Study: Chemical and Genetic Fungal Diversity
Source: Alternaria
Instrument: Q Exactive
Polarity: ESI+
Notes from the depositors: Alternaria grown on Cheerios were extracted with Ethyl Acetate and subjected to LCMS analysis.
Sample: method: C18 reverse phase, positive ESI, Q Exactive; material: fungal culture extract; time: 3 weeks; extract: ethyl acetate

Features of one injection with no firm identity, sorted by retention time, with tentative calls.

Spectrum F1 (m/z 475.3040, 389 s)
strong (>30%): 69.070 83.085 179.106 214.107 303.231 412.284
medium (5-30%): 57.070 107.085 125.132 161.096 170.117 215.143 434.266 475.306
Best ion formula, uncertain: C28H43O6+. (p = 0.84).
Annotated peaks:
57.070 C4H9+
69.070 C5H9+
83.085 C6H11+
107.085 C8H11+
125.132 C9H17+
161.096 C11H13O+
179.106 C11H15O2+
215.143 C15H19O+
303.231 C20H31O2+
434.266 C25H38O6+•
475.306 C28H43O6+ (precursor)

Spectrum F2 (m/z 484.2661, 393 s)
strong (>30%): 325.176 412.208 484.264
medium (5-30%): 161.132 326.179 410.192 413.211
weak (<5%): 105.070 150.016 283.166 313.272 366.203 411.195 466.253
Best ion formula, uncertain: C26H39NNaO6+. This ion alone may not settle the call. (p = 0.56).
Annotated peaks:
150.016 C5H5NNaO3+
161.132 C12H17+
325.176 C19H26NaO3+
410.192 C22H29NNaO5+ loss of C4H10O
412.208 C22H31NNaO5+ loss of C4H8O
484.264 C26H39NNaO6+ (precursor)

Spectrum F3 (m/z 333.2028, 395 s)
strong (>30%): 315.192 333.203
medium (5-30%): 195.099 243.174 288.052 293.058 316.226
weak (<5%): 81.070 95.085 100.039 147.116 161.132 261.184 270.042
Ion C18H30NaO4+, likely [M+Na]+ of C18H30O4; structure open. (p = 0.73).
Annotated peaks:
81.070 C6H9+
95.085 C7H11+
147.116 C11H15+
161.132 C12H17+
195.099 C9H16NaO3+
243.174 C17H23O+ loss of CH7NaO3
261.184 C17H25O2+ loss of CH5NaO2
315.192 C18H28NaO3+ loss of H2O
333.203 C18H30NaO4+ (precursor)

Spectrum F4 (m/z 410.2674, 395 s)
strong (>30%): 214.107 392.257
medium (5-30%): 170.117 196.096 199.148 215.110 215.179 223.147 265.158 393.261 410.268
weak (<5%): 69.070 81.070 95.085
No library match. Tentative formulas, best first: C18H40N3O5S+ (88% of fragment height). Neutral losses: H2O to 392.257. Fragments with one fitting formula: 170.117 C9H16NO2+.

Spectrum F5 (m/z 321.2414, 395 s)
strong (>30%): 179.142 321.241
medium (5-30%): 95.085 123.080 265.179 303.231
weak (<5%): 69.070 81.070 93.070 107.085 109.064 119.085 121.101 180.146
Tentatively the lipid FA 20:4;O (C20H32O3, [M+H]+). (p = 0.53).
Annotated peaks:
69.070 C5H9+
81.070 C6H9+
93.070 C7H9+
95.085 C7H11+
107.085 C8H11+
109.064 C7H9O+
119.085 C9H11+
123.080 C8H11O+
179.142 C12H19O+
265.179 C16H25O3+ loss of C4H8
303.231 C20H31O2+ loss of H2O
321.241 C20H33O3+ (precursor)

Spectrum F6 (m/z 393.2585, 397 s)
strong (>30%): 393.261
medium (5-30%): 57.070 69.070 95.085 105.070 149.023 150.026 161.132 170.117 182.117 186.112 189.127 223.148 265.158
Best ion formula, uncertain: C21H38NaO5+. A better scan would help confirm this. (p = 0.68).
Annotated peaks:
57.070 C4H9+
69.070 C5H9+
95.085 C7H11+
105.070 C8H9+
161.132 C12H17+
189.127 C13H17O+
393.261 C21H38NaO5+ (precursor)

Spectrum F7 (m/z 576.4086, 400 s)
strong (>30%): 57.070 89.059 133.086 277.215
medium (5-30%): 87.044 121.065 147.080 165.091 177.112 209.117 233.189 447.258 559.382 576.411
[M+NH4]+ of C30H54O9; best candidate, uncertain: Anapoe-X-114, CC(C)(C)CC(C)(C)c1ccc(OCCOCCOCCOCCOCCOCCOCCOCCO)cc1. (p = 0.54).
Annotated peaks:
57.070 C4H9+
87.044 C4H7O2+
89.059 C4H9O2+
121.065 C8H9O+
133.086 C6H13O3+
147.080 C10H11O+
165.091 C10H13O2+
177.112 C8H17O4+
209.117 C12H17O3+
233.189 C16H25O+
277.215 C18H29O2+
447.258 C22H39O9+
559.382 C30H55O9+ loss of NH3
576.411 C30H58NO9+ (precursor)
Candidates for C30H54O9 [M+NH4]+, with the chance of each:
54% Anapoe-X-114, CC(C)(C)CC(C)(C)c1ccc(OCCOCCOCCOCCOCCOCCOCCOCCO)cc1
11% CCCCCCCCc1ccc(OCCOCCOCCOCCOCCOCCOCCOCCO)cc1
35% other

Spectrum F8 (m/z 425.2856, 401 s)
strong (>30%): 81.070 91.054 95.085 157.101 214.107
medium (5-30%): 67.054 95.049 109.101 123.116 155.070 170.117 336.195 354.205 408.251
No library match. No formula scored well. Fragments with one fitting formula: 170.117 C9H16NO2+, 157.101 C12H13+, 155.070 C8H11O3+, 123.116 C9H15+, 109.101 C8H13+, 95.085 C7H11+, 95.049 C6H7O+, 91.054 C7H7+, 81.070 C6H9+, 67.054 C5H7+.

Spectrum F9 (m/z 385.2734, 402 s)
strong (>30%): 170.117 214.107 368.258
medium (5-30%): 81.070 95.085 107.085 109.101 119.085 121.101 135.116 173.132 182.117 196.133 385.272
The ion is C25H37O3+.

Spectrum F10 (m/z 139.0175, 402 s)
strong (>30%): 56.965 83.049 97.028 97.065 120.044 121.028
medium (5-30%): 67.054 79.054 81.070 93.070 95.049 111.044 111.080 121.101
Reads as calcium adduct ion (CaC4H7N2O+). A better scan would help confirm this. (p = 0.77)

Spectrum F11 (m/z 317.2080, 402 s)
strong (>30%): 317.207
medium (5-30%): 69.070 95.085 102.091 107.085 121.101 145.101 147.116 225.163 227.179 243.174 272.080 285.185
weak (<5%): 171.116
Ion C18H30NaO3+, likely [M+Na]+ of C18H30O3; structure open. (p = 0.79).
Annotated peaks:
69.070 C5H9+
95.085 C7H11+
107.085 C8H11+
145.101 C11H13+
147.116 C11H15+
171.116 C13H15+
225.163 C17H21+ loss of CH9NaO3
227.179 C17H23+ loss of CH7NaO3
243.174 C17H23O+ loss of CH7NaO2
317.207 C18H30NaO3+ (precursor)

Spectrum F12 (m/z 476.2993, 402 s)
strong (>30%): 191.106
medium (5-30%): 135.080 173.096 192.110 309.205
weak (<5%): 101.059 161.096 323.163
Likely CCCCOCCOCC(O)COc1ccc(C(C)(C)c2ccc(OCC3CO3)cc2)cc1 (C27H38O6, [M+NH4]+). Likely class: Benzene and substituted derivatives. (p = 0.78).
Annotated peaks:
135.080 C9H11O+
173.096 C12H13O+
191.106 C12H15O2+
309.205 C18H29O4+
Candidates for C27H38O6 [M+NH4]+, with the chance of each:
78% CCCCOCCOCC(O)COc1ccc(C(C)(C)c2ccc(OCC3CO3)cc2)cc1
22% other

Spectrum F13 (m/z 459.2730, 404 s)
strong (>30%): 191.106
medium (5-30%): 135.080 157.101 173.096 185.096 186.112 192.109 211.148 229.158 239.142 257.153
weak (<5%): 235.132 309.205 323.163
[M+H]+ of C27H38O6; best candidate, uncertain: CCCCOCCOCC(O)COc1ccc(C(C)(C)c2ccc(OCC3CO3)cc2)cc1. Likely class: Benzene and substituted derivatives. (p = 0.68).
Annotated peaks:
135.080 C9H11O+
157.101 C12H13+
173.096 C12H13O+
185.096 C13H13O+
191.106 C12H15O2+
211.148 C16H19+
229.158 C16H21O+
235.132 C14H19O3+
239.142 C17H19O+
257.153 C17H21O2+
309.205 C18H29O4+
Candidates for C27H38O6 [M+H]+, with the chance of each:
68% CCCCOCCOCC(O)COc1ccc(C(C)(C)c2ccc(OCC3CO3)cc2)cc1
32% other

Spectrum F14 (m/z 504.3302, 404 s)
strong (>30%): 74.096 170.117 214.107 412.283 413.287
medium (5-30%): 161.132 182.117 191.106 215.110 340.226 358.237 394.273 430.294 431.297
Ion C29H46NO6+, likely [M+H]+ of C29H45NO6; structure open. (p = 0.84).
Annotated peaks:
74.096 C4H12N+
161.132 C12H17+
170.117 C9H16NO2+
182.117 C10H16NO2+
191.106 C12H15O2+
214.107 C10H16NO4+
340.226 C22H30NO2+
358.237 C22H32NO3+
394.273 C26H36NO2+
412.283 C26H38NO3+ loss of C3H8O3
430.294 C26H40NO4+ loss of C3H6O2

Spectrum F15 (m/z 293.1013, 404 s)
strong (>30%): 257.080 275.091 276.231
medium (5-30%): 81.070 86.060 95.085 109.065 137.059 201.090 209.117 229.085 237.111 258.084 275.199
[M+H]+ of C15H16O6; best candidate, uncertain: Altenuene, COc1cc(O)c2c(c1)C1=CC(O)C(O)CC1(C)OC2=O. (p = 0.51).
Annotated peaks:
81.070 C6H9+
95.085 C7H11+
109.065 C7H9O+
137.059 C8H9O2+
201.090 C13H13O2+ loss of C2H4O4
209.117 C12H17O3+ loss of C3O3
229.085 C14H13O3+ loss of CH2O2 + H2O
237.111 C13H17O4+ loss of C2O2
257.080 C15H13O4+ loss of 2 H2O
275.091 C15H15O5+ loss of H2O
Candidates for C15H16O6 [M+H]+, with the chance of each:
51% Altenuene, COc1cc(O)c2c(c1)C1=CC(O)C(O)CC1(C)OC2=O
49% other
